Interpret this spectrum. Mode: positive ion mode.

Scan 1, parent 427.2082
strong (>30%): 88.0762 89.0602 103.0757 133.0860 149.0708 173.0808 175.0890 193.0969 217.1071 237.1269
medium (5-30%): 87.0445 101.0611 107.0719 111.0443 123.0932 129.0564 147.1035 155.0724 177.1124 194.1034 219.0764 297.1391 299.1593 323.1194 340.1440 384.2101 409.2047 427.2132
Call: Ion C20H31N2O8+, likely [M+H]+ of C20H30N2O8; structure open. A better scan would help confirm this. Estimated probability 0.80. It comes off at 3.1 min.

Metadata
Sample origin: Homo sapiens
MS platform: Q Exactive
Preparation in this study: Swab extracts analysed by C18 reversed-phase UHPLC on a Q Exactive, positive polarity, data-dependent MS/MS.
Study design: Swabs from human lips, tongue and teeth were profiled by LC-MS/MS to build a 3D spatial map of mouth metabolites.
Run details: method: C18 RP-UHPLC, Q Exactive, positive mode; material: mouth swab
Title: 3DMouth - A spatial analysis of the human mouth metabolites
Tags: Human, Swab, Mouth, Teeth
